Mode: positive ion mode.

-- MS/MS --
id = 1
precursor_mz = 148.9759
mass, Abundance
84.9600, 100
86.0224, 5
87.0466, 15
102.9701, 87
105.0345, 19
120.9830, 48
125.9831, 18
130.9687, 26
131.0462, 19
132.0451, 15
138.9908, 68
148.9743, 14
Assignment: Reads as inorganic or metal-containing ion. RT 1.2 min.

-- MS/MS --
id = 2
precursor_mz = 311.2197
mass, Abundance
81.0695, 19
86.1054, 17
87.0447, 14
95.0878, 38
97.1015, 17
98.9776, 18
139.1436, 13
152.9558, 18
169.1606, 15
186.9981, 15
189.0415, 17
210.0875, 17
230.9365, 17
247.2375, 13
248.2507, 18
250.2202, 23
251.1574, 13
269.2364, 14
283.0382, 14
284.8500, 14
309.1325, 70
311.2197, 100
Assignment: Fragments with one fitting formula: 97.1015 C7H13+, 87.0447 C4H7O2+, 81.0695 C6H9+. RT 1.3 min.

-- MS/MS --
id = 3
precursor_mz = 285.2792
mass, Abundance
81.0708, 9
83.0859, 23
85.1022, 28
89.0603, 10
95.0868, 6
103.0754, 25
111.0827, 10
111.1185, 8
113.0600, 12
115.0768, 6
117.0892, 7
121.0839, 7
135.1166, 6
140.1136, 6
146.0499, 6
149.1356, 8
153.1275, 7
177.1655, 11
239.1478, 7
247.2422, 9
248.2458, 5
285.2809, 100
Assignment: Fragments with one fitting formula: 89.0603 C4H9O2+, 83.0859 C6H11+, 81.0708 C6H9+. RT 1.6 min.

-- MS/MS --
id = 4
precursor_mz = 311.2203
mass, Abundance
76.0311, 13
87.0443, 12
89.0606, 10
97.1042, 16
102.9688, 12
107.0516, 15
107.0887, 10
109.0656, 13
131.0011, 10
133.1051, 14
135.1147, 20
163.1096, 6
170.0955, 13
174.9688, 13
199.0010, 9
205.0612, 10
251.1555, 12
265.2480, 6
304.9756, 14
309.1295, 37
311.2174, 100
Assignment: Fragments with one fitting formula: 109.0656 C7H9O+, 89.0606 C4H9O2+, 87.0443 C4H7O2+. RT 1.5 min.

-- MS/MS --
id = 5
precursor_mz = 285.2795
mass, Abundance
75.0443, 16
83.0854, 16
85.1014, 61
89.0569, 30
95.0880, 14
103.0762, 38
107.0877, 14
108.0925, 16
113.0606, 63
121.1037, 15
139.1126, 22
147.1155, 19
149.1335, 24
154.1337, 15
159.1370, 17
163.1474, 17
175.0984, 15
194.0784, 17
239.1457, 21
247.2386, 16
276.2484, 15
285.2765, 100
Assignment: Best ion formula, uncertain: C18H37O2+. RT 1.4 min.

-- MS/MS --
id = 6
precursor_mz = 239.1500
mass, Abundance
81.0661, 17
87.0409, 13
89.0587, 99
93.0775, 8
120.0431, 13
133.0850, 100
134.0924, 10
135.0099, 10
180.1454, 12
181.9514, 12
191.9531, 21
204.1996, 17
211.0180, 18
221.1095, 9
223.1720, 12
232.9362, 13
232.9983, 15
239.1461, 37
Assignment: Likely pentaethylene glycol, OCCOCCOCCOCCOCCO (C10H22O6, [M+H]+). Likely class: Organooxygen compounds. This scan alone may not settle the call. RT 1.2 min.
Annotated peaks: 89.0587 C4H9O2+ from *CCOCCO; 133.0850 C6H13O3+ from *CCOCCOCCO; 239.1461 precursor
Possible structures for C10H22O6 [M+H]+ (probability): pentaethylene glycol, OCCOCCOCCOCCOCCO 0.77; other 0.23

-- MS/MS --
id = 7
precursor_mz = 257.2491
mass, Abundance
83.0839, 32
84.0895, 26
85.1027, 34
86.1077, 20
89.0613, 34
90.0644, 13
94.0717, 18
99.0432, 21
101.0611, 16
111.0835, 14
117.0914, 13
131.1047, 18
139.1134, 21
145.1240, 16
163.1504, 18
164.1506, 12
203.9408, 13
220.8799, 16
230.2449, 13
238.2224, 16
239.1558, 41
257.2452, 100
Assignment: Fragments with one fitting formula: 117.0914 C6H13O2+. RT 1.2 min.

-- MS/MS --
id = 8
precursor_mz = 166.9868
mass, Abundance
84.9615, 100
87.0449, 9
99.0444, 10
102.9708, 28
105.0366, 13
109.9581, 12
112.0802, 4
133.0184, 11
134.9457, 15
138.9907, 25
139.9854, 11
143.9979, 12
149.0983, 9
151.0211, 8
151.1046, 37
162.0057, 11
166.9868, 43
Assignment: Neutral losses: CO to 138.9907, CH2O2 + H2O to 102.9708. RT 1.2 min.

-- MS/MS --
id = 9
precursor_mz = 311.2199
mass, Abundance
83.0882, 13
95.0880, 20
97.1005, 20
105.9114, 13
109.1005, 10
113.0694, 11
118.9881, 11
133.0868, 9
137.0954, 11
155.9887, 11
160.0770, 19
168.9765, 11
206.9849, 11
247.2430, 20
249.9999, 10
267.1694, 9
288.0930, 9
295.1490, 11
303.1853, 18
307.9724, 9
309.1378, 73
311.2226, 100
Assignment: Fragments with one fitting formula: 133.0868 C6H13O3+, 109.1005 C8H13+, 97.1005 C7H13+. RT 1.4 min.

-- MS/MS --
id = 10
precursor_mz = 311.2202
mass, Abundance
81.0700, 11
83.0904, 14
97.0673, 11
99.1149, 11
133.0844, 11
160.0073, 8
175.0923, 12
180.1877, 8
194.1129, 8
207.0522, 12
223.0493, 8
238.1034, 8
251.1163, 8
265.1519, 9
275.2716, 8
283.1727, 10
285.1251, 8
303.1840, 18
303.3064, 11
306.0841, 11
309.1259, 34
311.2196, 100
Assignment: Best ion formula, uncertain: C18H31O4+. The call may need more than this one scan. Much of the strong signal is not assigned to this ion. RT 1.4 min.

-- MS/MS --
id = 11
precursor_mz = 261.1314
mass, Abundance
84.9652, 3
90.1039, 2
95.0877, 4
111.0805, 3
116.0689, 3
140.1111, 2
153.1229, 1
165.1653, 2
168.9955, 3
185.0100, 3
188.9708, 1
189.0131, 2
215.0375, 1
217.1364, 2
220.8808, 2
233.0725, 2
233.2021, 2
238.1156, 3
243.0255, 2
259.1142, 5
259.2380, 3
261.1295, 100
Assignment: Best ion formula, uncertain: C10H22NaO6+. This ion alone may not settle the call. RT 1.3 min.

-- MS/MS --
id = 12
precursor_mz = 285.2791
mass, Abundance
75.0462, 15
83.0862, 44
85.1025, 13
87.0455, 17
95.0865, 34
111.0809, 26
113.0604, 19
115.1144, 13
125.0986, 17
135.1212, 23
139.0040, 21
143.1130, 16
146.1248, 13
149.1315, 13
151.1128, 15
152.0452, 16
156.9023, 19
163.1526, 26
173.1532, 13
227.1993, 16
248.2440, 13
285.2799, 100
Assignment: Ion formula C18H37O2+; adduct and structure open. Much of the strong signal is not assigned to this ion. RT 1.3 min.

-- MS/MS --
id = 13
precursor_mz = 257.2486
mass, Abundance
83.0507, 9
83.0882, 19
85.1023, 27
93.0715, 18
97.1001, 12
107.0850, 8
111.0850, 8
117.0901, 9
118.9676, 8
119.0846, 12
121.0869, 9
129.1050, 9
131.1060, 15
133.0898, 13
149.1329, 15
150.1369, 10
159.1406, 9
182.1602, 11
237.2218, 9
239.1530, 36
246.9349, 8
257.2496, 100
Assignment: Unknown. RT 1.2 min.

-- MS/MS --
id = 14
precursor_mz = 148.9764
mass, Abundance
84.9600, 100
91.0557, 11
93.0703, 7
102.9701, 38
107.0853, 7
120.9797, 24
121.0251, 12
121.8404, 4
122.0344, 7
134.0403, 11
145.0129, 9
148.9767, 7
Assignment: Reads as inorganic or metal-containing ion. RT 1.5 min.

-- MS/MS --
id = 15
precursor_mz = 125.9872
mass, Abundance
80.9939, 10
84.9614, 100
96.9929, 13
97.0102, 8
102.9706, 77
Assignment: Reads as inorganic or metal-containing ion. This scan alone may not settle the call. RT 1.6 min.

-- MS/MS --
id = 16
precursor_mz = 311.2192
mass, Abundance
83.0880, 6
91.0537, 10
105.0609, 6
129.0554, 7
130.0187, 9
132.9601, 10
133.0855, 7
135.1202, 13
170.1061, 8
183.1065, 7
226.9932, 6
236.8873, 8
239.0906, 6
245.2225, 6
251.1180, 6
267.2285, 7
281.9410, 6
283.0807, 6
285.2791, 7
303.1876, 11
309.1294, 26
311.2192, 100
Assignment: Neutral losses: CO2 to 267.2285. Fragments with one fitting formula: 91.0537 C7H7+. RT 1.3 min.

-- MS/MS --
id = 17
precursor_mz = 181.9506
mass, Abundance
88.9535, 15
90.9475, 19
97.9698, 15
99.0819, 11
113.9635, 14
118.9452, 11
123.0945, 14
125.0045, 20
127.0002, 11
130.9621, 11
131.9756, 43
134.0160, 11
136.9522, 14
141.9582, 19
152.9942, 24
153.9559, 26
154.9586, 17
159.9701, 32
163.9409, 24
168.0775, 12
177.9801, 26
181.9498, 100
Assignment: Neutral losses: H2O to 163.9409, CO to 153.9559. RT 1.5 min.

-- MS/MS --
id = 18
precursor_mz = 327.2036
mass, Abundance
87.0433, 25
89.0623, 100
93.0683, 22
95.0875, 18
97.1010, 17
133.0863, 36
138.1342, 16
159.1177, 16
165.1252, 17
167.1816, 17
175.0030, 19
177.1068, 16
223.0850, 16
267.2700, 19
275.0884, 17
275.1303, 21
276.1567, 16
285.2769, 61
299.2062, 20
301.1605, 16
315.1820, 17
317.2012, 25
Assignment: Best ion formula, uncertain: C14H31O8+. This scan alone may not settle the call. Much of the strong signal is not assigned to this ion. RT 1.3 min.

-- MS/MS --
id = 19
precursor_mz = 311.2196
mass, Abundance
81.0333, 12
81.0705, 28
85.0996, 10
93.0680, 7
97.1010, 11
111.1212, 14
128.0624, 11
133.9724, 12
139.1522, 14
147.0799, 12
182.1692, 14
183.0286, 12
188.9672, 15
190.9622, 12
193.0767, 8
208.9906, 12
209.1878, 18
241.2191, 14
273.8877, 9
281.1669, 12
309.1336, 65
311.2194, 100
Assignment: Fragments with one fitting formula: 97.1010 C7H13+, 81.0705 C6H9+. RT 1.5 min.

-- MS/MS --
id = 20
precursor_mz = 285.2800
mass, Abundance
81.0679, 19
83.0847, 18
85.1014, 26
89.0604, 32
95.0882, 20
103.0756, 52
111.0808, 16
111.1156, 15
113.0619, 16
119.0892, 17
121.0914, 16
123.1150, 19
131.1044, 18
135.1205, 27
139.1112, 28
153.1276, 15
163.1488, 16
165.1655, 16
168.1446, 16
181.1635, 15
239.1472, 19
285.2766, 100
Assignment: Best ion formula, uncertain: C18H37O2+. Much of the strong signal is not assigned to this ion. RT 1.5 min.

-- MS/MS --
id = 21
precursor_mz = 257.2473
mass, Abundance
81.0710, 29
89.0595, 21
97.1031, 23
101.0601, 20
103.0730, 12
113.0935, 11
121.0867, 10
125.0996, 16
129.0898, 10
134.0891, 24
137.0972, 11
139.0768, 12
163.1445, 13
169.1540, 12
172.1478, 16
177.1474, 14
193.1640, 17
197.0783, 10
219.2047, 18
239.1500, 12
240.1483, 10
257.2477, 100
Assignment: Best ion formula, uncertain: C16H33O2+. RT 1.2 min.

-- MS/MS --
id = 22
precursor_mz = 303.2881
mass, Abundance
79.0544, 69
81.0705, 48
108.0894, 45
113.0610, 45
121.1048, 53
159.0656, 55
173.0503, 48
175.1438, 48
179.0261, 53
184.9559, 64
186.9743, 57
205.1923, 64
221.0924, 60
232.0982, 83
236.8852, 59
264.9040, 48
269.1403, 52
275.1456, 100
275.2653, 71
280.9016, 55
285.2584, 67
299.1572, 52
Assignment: Fragments with one fitting formula: 81.0705 C6H9+, 79.0544 C6H7+. RT 1.5 min.

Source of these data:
Mass spectrometer: maXis
Study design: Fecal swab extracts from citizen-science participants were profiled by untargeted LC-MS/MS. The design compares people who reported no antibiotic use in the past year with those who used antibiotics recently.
Method: RP C18 LC-MS/MS positive, maXis qTOF
Run type: blank
Title: AMG 500 antibiotics 09222016
Keywords: Fecal, American Gut, antibiotic
